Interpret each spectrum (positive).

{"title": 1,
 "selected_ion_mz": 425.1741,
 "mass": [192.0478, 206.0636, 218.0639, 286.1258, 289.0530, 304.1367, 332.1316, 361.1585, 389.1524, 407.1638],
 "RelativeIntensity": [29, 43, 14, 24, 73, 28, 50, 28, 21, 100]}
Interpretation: Mass differences fit H2O to 407.1638, CH2O2 + H2O to 361.1585. CE 27.5.

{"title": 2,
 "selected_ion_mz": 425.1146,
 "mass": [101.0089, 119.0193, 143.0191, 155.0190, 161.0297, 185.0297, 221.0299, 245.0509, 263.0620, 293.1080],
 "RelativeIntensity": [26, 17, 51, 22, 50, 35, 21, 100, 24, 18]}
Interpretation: Mass differences fit C6H10O5 to 263.0620, C6H12O6 to 245.0509, C12H20O10 to 101.0089. Candidate ion formulas, none certain: C20H22N2NaO5S+ 0.12. CE 27.5.

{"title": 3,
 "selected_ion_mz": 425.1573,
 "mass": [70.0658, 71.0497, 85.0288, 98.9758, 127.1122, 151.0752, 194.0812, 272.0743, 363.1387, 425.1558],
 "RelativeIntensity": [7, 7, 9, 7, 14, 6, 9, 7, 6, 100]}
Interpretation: Fragments with one fitting formula: 127.1122 C8H15O+, 85.0288 C4H5O2+, 71.0497 C4H7O+, 70.0658 C4H8N+. Often a marker: 70.0658 (proline immonium); isomers are possible. CE 27.5.

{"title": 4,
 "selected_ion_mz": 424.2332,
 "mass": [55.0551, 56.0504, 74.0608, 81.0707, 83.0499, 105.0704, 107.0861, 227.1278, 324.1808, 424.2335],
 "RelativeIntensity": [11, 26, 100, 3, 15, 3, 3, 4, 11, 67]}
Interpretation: C22H34NO7+; most likely C22H33NO7 as [M+H]+. No structure assigned. Estimated probability 0.83. CE 27.5.
Peak formulas, by exact mass: 55.0551: C4H7+ | 56.0504: C3H6N+ | 74.0608: C3H8NO+ | 83.0499: C5H7O+ | 324.1808: C17H26NO5+ | 424.2335: C22H34NO7+ precursor

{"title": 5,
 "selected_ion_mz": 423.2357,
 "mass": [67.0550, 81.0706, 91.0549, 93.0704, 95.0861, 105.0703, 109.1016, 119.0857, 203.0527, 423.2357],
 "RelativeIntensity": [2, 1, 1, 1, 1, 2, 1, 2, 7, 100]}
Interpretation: Ion formula probably C21H36NaO7+. The call may need more than this one scan. Estimated probability 0.65. CE 27.5.
Peak formulas, by exact mass: 67.0550: C5H7+ | 81.0706: C6H9+ | 91.0549: C7H7+ | 93.0704: C7H9+ | 95.0861: C7H11+ | 105.0703: C8H9+ | 109.1016: C8H13+ | 119.0857: C9H11+ | 203.0527: C6H12NaO6+ | 423.2357: C21H36NaO7+ precursor

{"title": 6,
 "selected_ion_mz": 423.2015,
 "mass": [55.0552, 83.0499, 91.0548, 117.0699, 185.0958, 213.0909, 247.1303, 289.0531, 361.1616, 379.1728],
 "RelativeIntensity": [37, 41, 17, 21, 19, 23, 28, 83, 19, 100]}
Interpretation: Ion formula probably C22H31O8+. Estimated probability 0.88. CE 27.5.
Peak formulas, by exact mass: 55.0552: C4H7+ | 83.0499: C5H7O+ | 91.0548: C7H7+ | 117.0699: C9H9+ | 185.0958: C13H13O+ | 213.0909: C14H13O2+

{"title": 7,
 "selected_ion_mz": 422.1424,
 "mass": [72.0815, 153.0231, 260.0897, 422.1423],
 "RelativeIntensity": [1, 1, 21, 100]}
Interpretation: Ion formula probably C18H25NNaO9+. Estimated probability 0.53. CE 27.5.
Peak formulas, by exact mass: 72.0815: C4H10N+ | 260.0897: C12H15NNaO4+ | 422.1423: C18H25NNaO9+ precursor
Candidates for C18H25NO9 [M+Na]+, with the chance of each: COC(=O)C(Cc1ccc(OC2OC(CO)C(O)C(O)C2O)cc1)NC(C)=O 0.30 | other 0.70

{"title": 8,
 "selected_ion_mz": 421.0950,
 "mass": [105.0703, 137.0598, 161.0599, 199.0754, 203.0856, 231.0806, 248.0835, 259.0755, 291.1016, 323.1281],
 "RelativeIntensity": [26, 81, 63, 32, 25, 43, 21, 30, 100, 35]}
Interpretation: Ion formula probably C20H21O8S+. Estimated probability 0.61. CE 27.5.
Peak formulas, by exact mass: 105.0703: C8H9+ | 137.0598: C8H9O2+ | 161.0599: C10H9O2+ | 199.0754: C13H11O2+ | 203.0856: C16H11+ | 231.0806: C17H11O+ | 248.0835: C17H12O2+• | 259.0755: C18H11O2+ | 291.1016: C19H15O3+ | 323.1281: C20H19O4+ loss of H2O4S

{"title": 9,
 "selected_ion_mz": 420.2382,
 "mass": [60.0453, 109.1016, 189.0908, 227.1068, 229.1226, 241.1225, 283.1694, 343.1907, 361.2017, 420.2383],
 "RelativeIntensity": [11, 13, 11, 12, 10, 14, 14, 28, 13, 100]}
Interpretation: Ion formula probably C23H34NO6+. Estimated probability 0.78. CE 27.5.
Peak formulas, by exact mass: 60.0453: C2H6NO+ | 109.1016: C8H13+ | 189.0908: C12H13O2+ | 227.1068: C15H15O2+ | 229.1226: C15H17O2+ | 241.1225: C16H17O2+ | 283.1694: C19H23O2+ | 343.1907: C21H27O4+ loss of C2H7NO2 | 361.2017: C21H29O5+ loss of C2H5NO | 420.2383: C23H34NO6+ precursor

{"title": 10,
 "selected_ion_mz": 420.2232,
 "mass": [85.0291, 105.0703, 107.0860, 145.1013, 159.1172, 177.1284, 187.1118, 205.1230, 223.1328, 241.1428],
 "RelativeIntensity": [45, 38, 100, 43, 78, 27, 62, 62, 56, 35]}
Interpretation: C19H34NO9+; most likely C19H30O9 as [M+NH4]+. No structure assigned. Estimated probability 0.83. CE 27.5.
Peak formulas, by exact mass: 85.0291: C4H5O2+ | 105.0703: C8H9+ | 107.0860: C8H11+ | 145.1013: C11H13+ | 159.1172: C12H15+ | 177.1284: C12H17O+ | 187.1118: C13H15O+ | 205.1230: C13H17O2+ | 223.1328: C13H19O3+
Candidates for C19H30O9 [M+NH4]+, with the chance of each: Spionoside B, CC(C=CC1(O)C2(C)COC1(C)CC(=O)C2)OC1OC(CO)C(O)C(O)C1O 0.10 | other 0.90

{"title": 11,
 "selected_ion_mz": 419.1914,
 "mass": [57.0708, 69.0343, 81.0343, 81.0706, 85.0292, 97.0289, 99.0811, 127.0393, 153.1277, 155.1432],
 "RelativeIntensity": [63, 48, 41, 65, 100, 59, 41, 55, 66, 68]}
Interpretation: Fragments with one fitting formula: 155.1432 C10H19O+, 153.1277 C10H17O+, 127.0393 C6H7O3+, 99.0811 C6H11O+, 97.0289 C5H5O2+, 85.0292 C4H5O2+, 81.0706 C6H9+. CE 27.5.

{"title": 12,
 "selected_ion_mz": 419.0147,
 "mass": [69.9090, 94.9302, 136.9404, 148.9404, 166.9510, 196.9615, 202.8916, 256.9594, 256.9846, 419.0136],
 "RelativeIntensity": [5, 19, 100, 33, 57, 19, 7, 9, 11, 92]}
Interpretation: Likely inorganic or metal-containing ion. Estimated probability 0.65. CE 27.5.

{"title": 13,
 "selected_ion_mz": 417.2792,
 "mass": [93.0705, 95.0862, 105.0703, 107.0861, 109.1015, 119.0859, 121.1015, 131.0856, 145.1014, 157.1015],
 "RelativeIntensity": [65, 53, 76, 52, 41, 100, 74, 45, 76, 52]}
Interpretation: Ion formula probably C29H37O2+. Estimated probability 0.77. CE 27.5.
Peak formulas, by exact mass: 93.0705: C7H9+ | 95.0862: C7H11+ | 105.0703: C8H9+ | 107.0861: C8H11+ | 109.1015: C8H13+ | 119.0859: C9H11+ | 121.1015: C9H13+ | 131.0856: C10H11+ | 145.1014: C11H13+ | 157.1015: C12H13+

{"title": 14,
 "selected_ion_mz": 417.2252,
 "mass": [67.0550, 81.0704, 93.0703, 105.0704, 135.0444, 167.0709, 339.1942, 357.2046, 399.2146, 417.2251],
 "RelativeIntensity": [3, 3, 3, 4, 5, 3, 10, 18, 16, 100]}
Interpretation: Ion formula probably C22H34NaO6+. Class: Prenol lipids. Estimated probability 0.86. CE 27.5.
Peak formulas, by exact mass: 67.0550: C5H7+ | 81.0704: C6H9+ | 93.0703: C7H9+ | 105.0704: C8H9+ | 135.0444: C8H7O2+ | 167.0709: C9H11O3+ | 339.1942: C20H28NaO3+ loss of C2H6O3 | 357.2046: C20H30NaO4+ loss of C2H4O2 | 399.2146: C22H32NaO5+ loss of H2O | 417.2251: C22H34NaO6+ precursor

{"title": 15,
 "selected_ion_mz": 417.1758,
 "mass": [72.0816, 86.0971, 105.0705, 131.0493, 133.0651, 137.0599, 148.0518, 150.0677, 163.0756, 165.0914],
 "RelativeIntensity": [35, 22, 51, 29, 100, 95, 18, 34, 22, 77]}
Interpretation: Fragments with one fitting formula: 105.0705 C8H9+, 86.0971 C5H12N+. Often a marker: 86.0971 (leucine or isoleucine immonium); isomers are possible. CE 27.5.

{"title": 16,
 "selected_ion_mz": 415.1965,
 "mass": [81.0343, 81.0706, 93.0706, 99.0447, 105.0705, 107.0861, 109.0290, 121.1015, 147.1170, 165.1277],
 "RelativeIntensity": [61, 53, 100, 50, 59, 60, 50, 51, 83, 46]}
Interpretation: C20H31O9+; most likely C20H30O9 as [M+H]+. No structure assigned. Estimated probability 0.83. CE 27.5.
Peak formulas, by exact mass: 81.0343: C5H5O+ | 81.0706: C6H9+ | 93.0706: C7H9+ | 99.0447: C5H7O2+ | 105.0705: C8H9+ | 107.0861: C8H11+ | 109.0290: C6H5O2+ | 121.1015: C9H13+ | 147.1170: C11H15+ | 165.1277: C11H17O+

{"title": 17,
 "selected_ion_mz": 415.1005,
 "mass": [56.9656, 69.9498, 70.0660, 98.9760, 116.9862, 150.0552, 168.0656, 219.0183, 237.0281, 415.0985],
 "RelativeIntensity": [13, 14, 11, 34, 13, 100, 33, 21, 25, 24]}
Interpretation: Probably not a sample metabolite as such: calcium adduct ion, CaC12H25NO12+. Estimated probability 0.55. CE 27.5.

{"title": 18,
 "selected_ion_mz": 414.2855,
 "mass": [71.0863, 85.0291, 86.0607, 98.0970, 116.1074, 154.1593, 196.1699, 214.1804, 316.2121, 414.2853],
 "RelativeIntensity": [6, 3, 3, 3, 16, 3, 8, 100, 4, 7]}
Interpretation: Ion formula probably C22H40NO6+. Estimated probability 0.89. CE 27.5.
Peak formulas, by exact mass: 71.0863: C5H11+ | 116.1074: C6H14NO+ | 196.1699: C12H22NO+ | 214.1804: C12H24NO2+ | 414.2853: C22H40NO6+ precursor

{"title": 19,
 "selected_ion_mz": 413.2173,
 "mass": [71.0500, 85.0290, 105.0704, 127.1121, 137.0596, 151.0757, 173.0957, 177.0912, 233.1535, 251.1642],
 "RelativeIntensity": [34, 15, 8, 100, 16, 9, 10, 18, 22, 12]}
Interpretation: Ion formula probably C21H33O8+. Estimated probability 0.83. CE 27.5.
Peak formulas, by exact mass: 71.0500: C4H7O+ | 85.0290: C4H5O2+ | 105.0704: C8H9+ | 127.1121: C8H15O+ | 137.0596: C8H9O2+ | 151.0757: C9H11O2+ | 173.0957: C12H13O+ | 177.0912: C11H13O2+ | 233.1535: C15H21O2+ | 251.1642: C15H23O3+

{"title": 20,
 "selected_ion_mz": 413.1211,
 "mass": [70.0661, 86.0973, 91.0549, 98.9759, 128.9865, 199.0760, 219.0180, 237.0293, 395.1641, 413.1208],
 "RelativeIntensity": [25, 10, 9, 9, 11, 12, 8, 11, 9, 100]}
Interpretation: Fragments with one fitting formula: 91.0549 C7H7+. Often a marker: 91.0549 (benzyl or tropylium); isomers are possible. CE 27.5.

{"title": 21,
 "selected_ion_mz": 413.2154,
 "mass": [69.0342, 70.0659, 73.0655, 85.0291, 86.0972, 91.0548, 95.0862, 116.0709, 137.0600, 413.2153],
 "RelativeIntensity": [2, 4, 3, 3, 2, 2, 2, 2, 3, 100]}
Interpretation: Fragments with one fitting formula: 116.0709 C5H10NO2+, 95.0862 C7H11+, 91.0548 C7H7+, 86.0972 C5H12N+, 85.0291 C4H5O2+, 73.0655 C4H9O+. Often a marker: 91.0548 (benzyl or tropylium), 86.0972 (leucine or isoleucine immonium); isomers are possible. CE 27.5.

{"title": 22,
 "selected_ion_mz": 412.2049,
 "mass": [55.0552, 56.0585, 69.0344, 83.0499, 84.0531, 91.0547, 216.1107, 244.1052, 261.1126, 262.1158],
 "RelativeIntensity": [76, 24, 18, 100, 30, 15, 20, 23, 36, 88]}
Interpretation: Fragments with one fitting formula: 91.0547 C7H7+, 83.0499 C5H7O+. Often a marker: 91.0547 (benzyl or tropylium); isomers are possible. CE 27.5.

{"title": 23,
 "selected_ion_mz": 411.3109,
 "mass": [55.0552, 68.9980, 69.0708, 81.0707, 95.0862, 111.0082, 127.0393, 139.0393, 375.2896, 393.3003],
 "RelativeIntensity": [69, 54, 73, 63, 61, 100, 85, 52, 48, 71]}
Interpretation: Mass differences fit H2O to 393.3003, 2 H2O to 375.2896. Fragments with one fitting formula: 139.0393 C7H7O3+, 127.0393 C6H7O3+, 111.0082 C5H3O3+, 95.0862 C7H11+. CE 27.5.

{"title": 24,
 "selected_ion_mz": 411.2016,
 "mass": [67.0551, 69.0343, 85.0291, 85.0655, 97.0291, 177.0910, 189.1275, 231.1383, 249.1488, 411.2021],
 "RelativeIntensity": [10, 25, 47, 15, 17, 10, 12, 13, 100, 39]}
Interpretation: C21H31O8+; most likely C21H30O8 as [M+H]+. No structure assigned. Estimated probability 0.82. CE 27.5.
Peak formulas, by exact mass: 67.0551: C5H7+ | 69.0343: C4H5O+ | 85.0291: C4H5O2+ | 85.0655: C5H9O+ | 97.0291: C5H5O2+ | 177.0910: C11H13O2+ | 189.1275: C13H17O+ | 231.1383: C15H19O2+ | 249.1488: C15H21O3+ | 411.2021: C21H31O8+ precursor

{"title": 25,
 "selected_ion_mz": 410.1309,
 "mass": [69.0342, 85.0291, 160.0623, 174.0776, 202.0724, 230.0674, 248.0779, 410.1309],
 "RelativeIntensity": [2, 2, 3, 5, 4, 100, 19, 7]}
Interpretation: C16H20N5O8+; most likely C16H19N5O8 as [M+H]+. No structure assigned. Estimated probability 0.85. CE 27.5.
Peak formulas, by exact mass: 174.0776: C8H8N5+ | 230.0674: C10H8N5O2+ | 248.0779: C10H10N5O3+ | 410.1309: C16H20N5O8+ precursor

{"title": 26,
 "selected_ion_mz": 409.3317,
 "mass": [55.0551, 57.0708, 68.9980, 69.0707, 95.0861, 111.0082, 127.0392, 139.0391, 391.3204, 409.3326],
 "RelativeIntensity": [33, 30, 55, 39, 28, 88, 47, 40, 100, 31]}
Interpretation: Fragments with one fitting formula: 139.0391 C7H7O3+, 127.0392 C6H7O3+, 111.0082 C5H3O3+, 95.0861 C7H11+. CE 27.5.

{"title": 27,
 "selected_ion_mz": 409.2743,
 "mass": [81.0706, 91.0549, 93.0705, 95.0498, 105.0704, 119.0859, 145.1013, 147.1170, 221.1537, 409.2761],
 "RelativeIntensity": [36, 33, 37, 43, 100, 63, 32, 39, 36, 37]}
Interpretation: C27H37O3+; most likely C27H36O3 as [M+H]+. No structure assigned. Estimated probability 0.79. CE 27.5.
Peak formulas, by exact mass: 81.0706: C6H9+ | 91.0549: C7H7+ | 93.0705: C7H9+ | 95.0498: C6H7O+ | 105.0704: C8H9+ | 119.0859: C9H11+ | 145.1013: C11H13+ | 147.1170: C11H15+ | 221.1537: C14H21O2+ | 409.2761: C27H37O3+ precursor
Candidates for C27H36O3 [M+H]+, with the chance of each: Apo-10'-violaxanthal, CC(C=CC=O)=CC=CC=C(C)C=CC=C(C)C=CC12OC1(C)CC(O)CC2(C)C 0.23 | CC(C=CC=O)=CC=CC=C(C)C=CC=C(C)C1C=C2C(C)(C)CC(O)CC2(C)O1 (in silico) 0.05 | CC(=O)CCCC(C)(C)C(=O)C=CC(C)=CC=CC(C)=CC=CC=C(C)C=CC=O 0.03 | other 0.69

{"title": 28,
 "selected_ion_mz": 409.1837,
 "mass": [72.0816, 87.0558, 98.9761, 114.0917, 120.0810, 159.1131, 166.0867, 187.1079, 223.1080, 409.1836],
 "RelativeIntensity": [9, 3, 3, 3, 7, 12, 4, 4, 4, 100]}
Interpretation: Fragments with one fitting formula: 166.0867 C9H12NO2+, 159.1131 C7H15N2O2+, 120.0810 C8H10N+, 114.0917 C6H12NO+, 87.0558 C3H7N2O+. Often a marker: 120.0810 (phenylalanine immonium); isomers are possible. CE 27.5.

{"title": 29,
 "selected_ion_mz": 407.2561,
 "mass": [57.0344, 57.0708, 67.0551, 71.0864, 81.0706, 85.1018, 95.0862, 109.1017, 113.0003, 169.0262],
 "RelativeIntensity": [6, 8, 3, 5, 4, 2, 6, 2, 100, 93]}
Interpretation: C20H40O6P+; most likely C20H39O6P as [M+H]+. No structure assigned. Class: Glycerophospholipids. Estimated probability 0.81. CE 27.5.
Peak formulas, by exact mass: 57.0344: C3H5O+ | 57.0708: C4H9+ | 71.0864: C5H11+ | 95.0862: C7H11+ | 113.0003: CH6O4P+ | 169.0262: C4H10O5P+
Candidates, with the chance of each: CCCCCCCCCCCCCCCC(=O)OCC1COP(=O)(OC)O1 as [M+H]+ (in silico) 0.16 | CCCCCCCCCCCCCCCC(=O)OCC(O)COP(=O)(O)OC as [M+H-H2O]+ 0.09 | other 0.75

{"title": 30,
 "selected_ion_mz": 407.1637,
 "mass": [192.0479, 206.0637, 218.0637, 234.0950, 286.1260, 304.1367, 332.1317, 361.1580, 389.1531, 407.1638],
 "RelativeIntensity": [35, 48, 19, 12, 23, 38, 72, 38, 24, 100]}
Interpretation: Ion formula probably C20H27N2O5S+. Estimated probability 0.65. CE 27.5.
Peak formulas, by exact mass: 192.0479: C10H10NOS+ | 206.0637: C11H12NOS+ | 218.0637: C12H12NOS+ | 234.0950: C13H16NOS+ | 286.1260: C17H20NOS+ | 304.1367: C17H22NO2S+ | 332.1317: C18H22NO3S+ loss of C2H5NO2 | 389.1531: C20H25N2O4S+ loss of H2O | 407.1638: C20H27N2O5S+ precursor

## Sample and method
Source given for the study: Helianthus annuus
Instrument: Q Exactive
Title: Reference metabolome of Helianthus annuus, several tissues, redundant spectra removed
